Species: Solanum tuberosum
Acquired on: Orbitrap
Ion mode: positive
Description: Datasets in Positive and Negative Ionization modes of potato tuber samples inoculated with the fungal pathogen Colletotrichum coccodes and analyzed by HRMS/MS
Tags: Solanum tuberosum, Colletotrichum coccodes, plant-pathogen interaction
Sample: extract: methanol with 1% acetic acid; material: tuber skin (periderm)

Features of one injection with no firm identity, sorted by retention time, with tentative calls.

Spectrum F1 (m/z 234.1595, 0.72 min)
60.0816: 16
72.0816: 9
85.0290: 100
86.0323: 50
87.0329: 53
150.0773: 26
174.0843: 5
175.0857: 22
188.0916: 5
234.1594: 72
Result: Ion formula probably C11H22NO4+. What was isolated is the M+2 isotope of that ion. Estimated probability 0.51.

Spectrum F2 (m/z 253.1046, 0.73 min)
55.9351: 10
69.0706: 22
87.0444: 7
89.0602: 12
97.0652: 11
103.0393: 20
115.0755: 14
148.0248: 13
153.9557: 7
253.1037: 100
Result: Fragments with one fitting formula: 103.0393 C4H7O3+, 89.0602 C4H9O2+, 87.0444 C4H7O2+, 69.0706 C5H9+.

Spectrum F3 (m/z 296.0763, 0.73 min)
71.0135: 17 <C3H3O2+>
91.0547: 9 <C7H7+>
107.0495: 19 <C7H7O+ loss of C6H7NO6>
119.0493: 14 <C8H7O+ loss of C5H7NO6>
134.0599: 11 <C8H8NO+ loss of C5H6O6>
135.0440: 13 <C8H7O2+ loss of C5H7NO5>
136.0756: 100 <C8H10NO+ loss of C5H4O6>
162.0549: 8 <C9H8NO2+ loss of C4H6O5>
176.0706: 9 <C10H10NO2+ loss of C3H4O5>
250.0706: 45 <C12H12NO5+ loss of CH2O2>
Result: [M+H]+ of C13H13NO7; best candidate, uncertain: O=C(O)C(Cc1ccc(O)cc1)NC(=O)C1OC1C(=O)O. Estimated probability 0.58.
Chance of each structure for C13H13NO7 [M+H]+: 0.58 O=C(O)C(Cc1ccc(O)cc1)NC(=O)C1OC1C(=O)O; 0.42 something else

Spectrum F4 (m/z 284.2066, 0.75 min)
67.0549: 13 <C5H7+>
79.0547: 13 <C6H7+>
89.0603: 62 <C4H9O2+ loss of C8H21NO4>
95.0494: 21 <C6H7O+ loss of C6H23NO5>
105.0700: 16 <C8H9+ loss of C4H21NO6>
133.0858: 33 <C6H13O3+ loss of C6H17NO3>
185.0420: 14
194.0790: 26
239.1485: 100 <C10H23O6+ loss of C2H7N>
266.1381: 22
Result: Ion C12H30NO6+, likely [M+NH4]+ of C12H26O6; structure open. This scan alone may not settle the call. Estimated probability 0.84.

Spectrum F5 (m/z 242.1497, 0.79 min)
69.0705: 11 <C5H9+ loss of C6H11N3O3>
84.0449: 56 <C4H6NO+ loss of C7H14N2O2>
86.0969: 87 <C5H12N+ loss of C6H8N2O3>
129.0658: 38 <C5H9N2O2+ loss of C6H11NO>
152.0703: 8 <C8H10NO2+ loss of C3H10N2O>
196.0968: 4 <C10H14NO3+ loss of CH6N2>
197.1281: 100 <C10H17N2O2+ loss of CH3NO>
224.0916: 5
225.1229: 67 <C11H17N2O3+ loss of NH3>
242.1504: 4 <C11H20N3O3+ (precursor)>
Result: Tentatively CC(C)CC1NC(=O)C(CCC(N)=O)NC1=O or a related isomer (C11H19N3O3, [M+H]+). Class: Carboxylic acids and derivatives. Estimated probability 0.63.
Chance of each structure for C11H19N3O3 [M+H]+: 0.63 CC(C)CC1NC(=O)C(CCC(N)=O)NC1=O; 0.03 3-(5-butan-2-yl-3,6-dioxopiperazin-2-yl)propanamide, CCC(C)C1NC(=O)C(CCC(N)=O)NC1=O (in silico); 0.34 something else

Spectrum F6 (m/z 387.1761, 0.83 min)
84.0449: 34 <C4H6NO+>
86.0969: 57 <C5H12N+>
97.0288: 97 <C5H5O2+>
132.1022: 35 <C6H14NO2+>
192.0654: 87 <C10H10NO3+ loss of C7H17NO5>
197.1284: 82 <C10H17N2O2+ loss of C7H10O6>
243.1337: 100 <C11H19N2O4+ loss of C6H8O4>
321.1451: 24 <C16H21N2O5+ loss of CH6O3>
351.1541: 42 <C17H23N2O6+ loss of 2 H2O>
369.1653: 32 <C17H25N2O7+ loss of H2O>
Result: Ion formula probably C17H27N2O8+. Estimated probability 0.64.

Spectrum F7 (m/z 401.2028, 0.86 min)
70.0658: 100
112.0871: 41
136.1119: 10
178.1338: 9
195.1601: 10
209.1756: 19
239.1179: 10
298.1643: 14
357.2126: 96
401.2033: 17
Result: Neutral losses: CO2 to 357.2126. Fragments with one fitting formula: 136.1119 C9H14N+, 70.0658 C4H8N+. Ranked ion formulas (unconfirmed): C17H29N4O7+, score 0.08.

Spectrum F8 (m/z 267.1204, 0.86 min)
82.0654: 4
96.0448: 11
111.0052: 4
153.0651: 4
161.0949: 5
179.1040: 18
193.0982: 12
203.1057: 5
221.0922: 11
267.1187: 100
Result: Neutral losses: CH2O2 + H2O to 203.1057. Fragments with one fitting formula: 82.0654 C5H8N+.

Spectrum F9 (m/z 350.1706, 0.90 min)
71.0135: 7 <C3H3O2+>
72.0815: 100 <C4H10N+ (piece *CCCCN)>
89.0237: 4 <C3H5O3+>
89.1077: 9 <C4H13N2+ (piece *NCCCCN)>
119.0493: 5 <C8H7O+>
120.0809: 60 <C8H10N+ phenylalanine immonium>
198.0545: 4
234.0757: 38 <C12H12NO4+ (piece *C(Cc1ccccc1)NC(=O)C1OC1C(=O)O)>
333.1435: 17 <C17H21N2O5+ loss of NH3>
350.1703: 87 <C17H24N3O5+ (precursor)>
Result: [M+H]+ of C17H23N3O5, probably Cathestatin A, NCCCCNC(=O)C(Cc1ccccc1)NC(=O)C1OC1C(=O)O. Class: Carboxylic acids and derivatives. Estimated probability 0.75.
Chance of each structure for C17H23N3O5 [M+H]+: 0.75 Cathestatin A, NCCCCNC(=O)C(Cc1ccccc1)NC(=O)C1OC1C(=O)O; 0.25 something else

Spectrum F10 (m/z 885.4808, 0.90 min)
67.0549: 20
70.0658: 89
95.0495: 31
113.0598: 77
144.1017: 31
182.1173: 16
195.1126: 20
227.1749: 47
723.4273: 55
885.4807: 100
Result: Neutral losses: C6H10O5 to 723.4273. Fragments with one fitting formula: 70.0658 C4H8N+, 67.0549 C5H7+.

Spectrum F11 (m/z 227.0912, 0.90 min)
69.0342: 15 <C4H5O+ loss of C7H10O4>
83.0133: 12 <C4H3O2+ loss of C7H12O3>
111.0443: 9 <C6H7O2+ loss of C5H8O3>
125.0233: 35 <C6H5O3+ loss of C5H10O2>
141.0545: 11 <C7H9O3+ loss of C4H6O2>
167.0701: 100 <C9H11O3+ loss of C2H4O2>
191.0699: 15 <C11H11O3+ loss of 2 H2O>
209.0803: 28 <C11H13O4+ loss of H2O>
209.1281: 11
227.0906: 10 <C11H15O5+ (precursor)>
Result: [M+H]+ of C11H14O5; best candidate, uncertain: Lunatinin E, CC(=O)CC(O)Cc1cc(O)c(C)c(=O)o1. Estimated probability 0.61.
Chance of each structure for C11H14O5 [M+H]+: 0.61 Lunatinin E, CC(=O)CC(O)Cc1cc(O)c(C)c(=O)o1; 0.03 Cc1c(O)cc(CC2OC2C(C)O)oc1=O (in silico); 0.36 something else

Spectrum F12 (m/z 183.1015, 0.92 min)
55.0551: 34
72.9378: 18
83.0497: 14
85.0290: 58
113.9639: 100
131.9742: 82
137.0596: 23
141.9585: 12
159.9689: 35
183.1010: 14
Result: Composition C10H15O3+; not identified further. Much of the strong signal is not assigned to this ion.

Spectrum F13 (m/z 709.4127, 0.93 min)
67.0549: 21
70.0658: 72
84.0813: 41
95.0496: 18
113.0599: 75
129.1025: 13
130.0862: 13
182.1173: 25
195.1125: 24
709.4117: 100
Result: Fragments with one fitting formula: 84.0813 C5H10N+, 70.0658 C4H8N+, 67.0549 C5H7+.

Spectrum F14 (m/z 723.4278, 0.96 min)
67.0550: 17 <C5H7+>
70.0658: 76 <C4H8N+>
85.0652: 10 <C5H9O+>
95.0496: 11 <C6H7O+>
113.0598: 63 <C6H9O2+>
144.1018: 31 <C7H14NO2+>
182.1173: 10 <C10H16NO2+>
195.1127: 17 <C10H15N2O2+>
227.1751: 34 <C12H23N2O2+>
723.4278: 100 <C35H59N6O10+ (precursor)>
Result: Ion C35H59N6O10+, likely [M+H]+ of C35H58N6O10; structure open. Estimated probability 0.75.
Chance of each structure for C35H58N6O10 [M+H]+: 0.12 CC(=CC(=O)NCCCC(C(=O)OCCC(C)=CC(=O)NCCCC1N=C(O)C(CCCN(O)C(=O)C=C(C)CCO)N=C1O)N(C)C)CCO (in silico); 0.03 CC(=CC(=O)NCCCC1N=C(O)C(CCCNC(=O)C=C(C)CCOC(=O)C(CCCN(O)C(=O)C=C(C)CCO)N(C)C)N=C1O)CCO (in silico); 0.85 something else

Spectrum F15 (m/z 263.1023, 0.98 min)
91.0548: 94 <C7H7+ loss of C6H8N2O4>
120.0809: 9 <C8H10N+ loss of C5H5NO4>
130.0653: 27 <C9H8N+ loss of C4H7NO4>
147.0915: 7 <C9H11N2+ loss of C4H4O4>
157.0762: 11 <C10H9N2+ loss of C3H6O4>
158.0598: 6 <C10H8NO+ loss of C3H7NO3>
175.0867: 65 <C10H11N2O+ loss of C3H4O3>
203.0815: 63 <C11H11N2O2+ loss of C2H4O2>
245.0921: 100 <C13H13N2O3+ loss of H2O>
263.1020: 10 <C13H15N2O4+ (precursor)>
Result: Tentatively O=C(O)CC1NC(=O)C(Cc2ccccc2)NC1=O or a related isomer (C13H14N2O4, [M+H]+). Class: Carboxylic acids and derivatives. Estimated probability 0.64.
Chance of each structure for C13H14N2O4 [M+H]+: 0.64 O=C(O)CC1NC(=O)C(Cc2ccccc2)NC1=O; 0.36 something else

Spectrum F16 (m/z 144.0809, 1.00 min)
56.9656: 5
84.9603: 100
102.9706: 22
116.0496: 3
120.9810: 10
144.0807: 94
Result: Ion formula probably C10H10N+.

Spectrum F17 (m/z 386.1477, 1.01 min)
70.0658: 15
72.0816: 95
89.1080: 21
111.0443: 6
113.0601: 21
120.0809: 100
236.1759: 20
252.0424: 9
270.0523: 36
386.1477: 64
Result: Fragments with one fitting formula: 120.0809 C8H10N+, 89.1080 C4H13N2+, 72.0816 C4H10N+, 70.0658 C4H8N+. Ranked ion formulas (unconfirmed): C17H25ClN3O5+, score 0.16; C21H21N3NaO3+, score 0.11.

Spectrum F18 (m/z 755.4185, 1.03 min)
67.0550: 30 <C5H7+>
70.0659: 25 <C4H8N+>
71.0498: 8 <C4H7O+>
85.0654: 13 <C5H9O+>
86.0606: 7 <C4H8NO+>
95.0498: 29 <C6H7O+>
98.0604: 19 <C5H8NO+>
113.0600: 83 <C6H9O2+>
195.1127: 11 <C10H15N2O2+>
755.4180: 100 <C35H59N6O12+ (precursor)>
Result: Ion formula probably C35H59N6O12+. Estimated probability 0.65.
Chance of each structure for C35H58N6O12 [M+H]+: 0.08 CC(=CC(=O)N(O)CCCC1N=C(O)C(CCCN(O)C(=O)C=C(C)CCOC(=O)C(CCCN(O)C(=O)C=C(C)CCO)N(C)C)N=C1O)CCO; 0.03 CC(=CC(=O)N(O)CCCC1N=C(O)C(CCCNC(=O)C=C(C)CCOC(=O)C(CCCN(O)C(=O)C=C(C)CCO)[N+](C)(C)[O-])N=C1O)CCO (in silico); 0.89 something else

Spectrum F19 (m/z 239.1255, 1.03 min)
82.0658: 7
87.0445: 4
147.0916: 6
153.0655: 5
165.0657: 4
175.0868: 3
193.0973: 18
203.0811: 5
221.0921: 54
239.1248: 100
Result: Fragments with one fitting formula: 147.0916 C9H11N2+, 87.0445 C4H7O2+, 82.0658 C5H8N+. Ranked ion formulas (unconfirmed): C9H15N6O2+, score 0.19.

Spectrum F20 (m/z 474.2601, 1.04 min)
58.0661: 2
72.0815: 8 <C4H10N+>
100.0761: 5 <C5H10NO+>
112.1122: 2
123.0443: 25 <C7H7O2+ (piece *Cc1ccc(O)c(O)c1)>
165.0546: 24 <C9H9O3+ (piece *C(=O)CCc1ccc(O)c(O)c1)>
222.1124: 100 <C12H16NO3+ (piece *CCCNC(=O)CCc1ccc(O)c(O)c1)>
236.1283: 9 <C13H18NO3+ (piece *CCCCNC(=O)CCc1ccc(O)c(O)c1)>
293.1859: 3
474.2602: 96 <C25H36N3O6+ (precursor)>
Result: [M+H]+ of C25H35N3O6, probably Di-dihydrocaffeoyl spermidine, O=C(CCc1ccc(O)c(O)c1)NCCCCNCCCNC(=O)CCc1ccc(O)c(O)c1. Class: Phenols. Estimated probability 0.82.
Chance of each structure for C25H35N3O6 [M+H]+: 0.82 Di-dihydrocaffeoyl spermidine, O=C(CCc1ccc(O)c(O)c1)NCCCCNCCCNC(=O)CCc1ccc(O)c(O)c1; 0.06 NCCCCN(CCCNC(=O)CCc1ccc(O)c(O)c1)C(=O)CCc1ccc(O)c(O)c1; 0.03 NCCCNCCCCN(C(=O)CCc1ccc(O)c(O)c1)C(=O)CCc1ccc(O)c(O)c1; 0.03 NCCCN(CCCCNC(=O)CCc1ccc(O)c(O)c1)C(=O)CCc1ccc(O)c(O)c1; 0.06 something else

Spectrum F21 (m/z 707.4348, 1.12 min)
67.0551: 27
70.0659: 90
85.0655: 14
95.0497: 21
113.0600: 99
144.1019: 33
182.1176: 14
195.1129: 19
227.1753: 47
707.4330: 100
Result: Fragments with one fitting formula: 95.0497 C6H7O+, 85.0655 C5H9O+, 70.0659 C4H8N+, 67.0551 C5H7+.

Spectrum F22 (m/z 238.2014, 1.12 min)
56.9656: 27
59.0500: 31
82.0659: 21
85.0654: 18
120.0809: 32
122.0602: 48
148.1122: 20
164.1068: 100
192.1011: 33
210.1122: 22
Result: Unknown.

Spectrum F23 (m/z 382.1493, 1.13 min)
205.0491: 27 <C11H9O4+ loss of C7H15NO4>
243.0645: 17
249.0751: 18 <C13H13O5+ loss of C5H11NO3>
285.1113: 19 <C17H17O4+ loss of CH7NO4>
303.1221: 29 <C17H19O5+ loss of CH5NO3>
320.1485: 20 <C17H22NO5+ loss of CH2O3>
328.1172: 30 <C18H18NO5+ loss of 3 H2O>
346.1276: 34 <C18H20NO6+ loss of 2 H2O>
364.1381: 100 <C18H22NO7+ loss of H2O>
382.1486: 98 <C18H24NO8+ (precursor)>
Result: Ion C18H24NO8+, likely [M+H]+ of C18H23NO8; structure open. Estimated probability 0.87.

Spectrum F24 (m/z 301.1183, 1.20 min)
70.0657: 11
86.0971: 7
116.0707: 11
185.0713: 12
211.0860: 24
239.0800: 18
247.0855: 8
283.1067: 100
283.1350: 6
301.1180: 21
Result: Composition C16H17N2O4+; not identified further.

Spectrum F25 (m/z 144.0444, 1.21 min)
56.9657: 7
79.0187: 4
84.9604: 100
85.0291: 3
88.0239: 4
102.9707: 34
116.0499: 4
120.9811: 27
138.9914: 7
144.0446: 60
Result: Ion formula probably C9H6NO+. Much of the strong signal is not assigned to this ion.

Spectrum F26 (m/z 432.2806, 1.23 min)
87.0446: 4 <C4H7O2+>
89.0602: 100 <C4H9O2+ (piece *CCOCCO)>
107.0705: 3
133.0859: 42 <C6H13O3+ (piece *CCOCCOCCO)>
177.1121: 12 <C8H17O4+ (piece *CCOCCOCCOCCO)>
221.1384: 3
415.2533: 49 <C18H39O10+ loss of NH3>
432.2805: 10 <C18H42NO10+ (precursor)>
Result: [M+NH4]+ of C18H38O10, probably Nonaethylene glycol, OCCOCCOCCOCCOCCOCCOCCOCCOCCO. Class: Organooxygen compounds. Estimated probability 0.88.
Chance of each structure for C18H38O10 [M+NH4]+: 0.88 Nonaethylene glycol, OCCOCCOCCOCCOCCOCCOCCOCCOCCO; 0.12 something else

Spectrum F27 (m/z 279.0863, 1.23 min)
56.9656: 4
120.0810: 5
149.0233: 6 <C8H5O3+ loss of C6H10O3>
189.0547: 84 <C11H9O3+ loss of C3H6O3>
217.0495: 53 <C12H9O4+ loss of C2H6O2>
233.0815: 4
243.0641: 3
261.0759: 100 <C14H13O5+ loss of H2O>
261.1594: 6
279.0860: 15 <C14H15O6+ (precursor)>
Result: Ion C14H15O6+, likely [M+H]+ of C14H14O6; structure open. Estimated probability 0.78.

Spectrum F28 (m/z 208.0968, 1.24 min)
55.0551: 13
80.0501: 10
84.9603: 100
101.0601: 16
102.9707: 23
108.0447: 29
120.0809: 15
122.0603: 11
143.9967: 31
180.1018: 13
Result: Likely calcium adduct ion: CaC5H18N3O3+. Estimated probability 0.67.

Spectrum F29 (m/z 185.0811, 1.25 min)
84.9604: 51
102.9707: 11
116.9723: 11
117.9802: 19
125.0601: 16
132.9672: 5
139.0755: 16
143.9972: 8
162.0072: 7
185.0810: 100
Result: Ion formula probably C9H13O4+.

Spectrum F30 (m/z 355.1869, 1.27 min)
70.0659: 28 <C4H8N+>
86.0971: 14 <C5H12N+>
97.0290: 13 <C5H5O2+>
139.0865: 14 <C7H11N2O+>
194.1178: 35 <C11H16NO2+ loss of C6H11NO4>
211.1441: 54 <C11H19N2O2+ loss of C6H8O4>
212.1280: 42 <C11H18NO3+ loss of C6H9NO3>
309.1805: 39 <C16H25N2O4+ loss of CH2O2>
319.1651: 42 <C17H23N2O4+ loss of 2 H2O>
355.1850: 100 <C17H27N2O6+ (precursor)>
Result: Ion C17H27N2O6+, likely [M+H]+ of C17H26N2O6; structure open. Estimated probability 0.81.
Chance of each structure for C17H26N2O6 [M+H]+: 0.26 CC(C)CC1C(=O)N2CCCC2C2(O)OC(C(=O)O)(C(C)C)C(=O)N12; 0.74 something else

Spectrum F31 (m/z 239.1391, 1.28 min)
70.0659: 26 <C4H8N+ loss of C8H11NO3>
71.0499: 9 <C4H7O+ loss of C8H12N2O2>
82.0656: 4 <C5H8N+ loss of C7H11NO3>
110.0602: 3 <C6H8NO+ loss of C6H11NO2>
142.0858: 10 <C7H12NO2+ loss of C5H7NO>
161.1073: 3 <C10H13N2+ loss of C2H6O3>
179.1177: 38 <C10H15N2O+ loss of C2H4O2>
207.1125: 2 <C11H15N2O2+ loss of CH4O>
228.0008: 1
239.1390: 100 <C12H19N2O3+ (precursor)>
Result: Ion C12H19N2O3+, likely [M+H]+ of C12H18N2O3; structure open. Estimated probability 0.78.
Chance of each structure for C12H18N2O3 [M+H]+: 0.14 COC(=O)C1CCCC2N3CCCC3C(=O)N12; 0.86 something else

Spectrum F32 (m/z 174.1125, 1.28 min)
86.0970: 100 <C5H12N+ loss of C3H4O3>
128.1071: 19 <C7H14NO+ loss of CH2O2>
132.1020: 26 <C6H14NO2+ loss of C2H2O>
Result: Tentatively N-acetyl-l-leucine, CC(=O)NC(CC(C)C)C(=O)O or a related isomer (C8H15NO3, [M+H]+). Class: Carboxylic acids and derivatives. Estimated probability 0.63.
Chance of each structure for C8H15NO3 [M+H]+: 0.63 N-acetyl-l-leucine, CC(=O)NC(CC(C)C)C(=O)O; 0.06 N-Acetyl-allo-isoleucine, CCC(C)C(NC(C)=O)C(=O)O; 0.06 N-acetyl-d-norleucine, CCCCC(NC(C)=O)C(=O)O; 0.25 something else

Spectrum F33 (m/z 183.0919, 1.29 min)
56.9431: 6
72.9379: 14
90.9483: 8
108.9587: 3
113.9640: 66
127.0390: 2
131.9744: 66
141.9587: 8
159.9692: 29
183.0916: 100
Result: Reads as inorganic or metal-containing ion. Estimated probability 0.80.

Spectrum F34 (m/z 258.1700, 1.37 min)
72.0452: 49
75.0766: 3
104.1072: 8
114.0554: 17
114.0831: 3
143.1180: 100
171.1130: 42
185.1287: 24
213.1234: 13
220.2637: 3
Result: Ion formula probably C13H24NO4+. This scan alone may not settle the call. Much of the strong signal is not assigned to this ion.
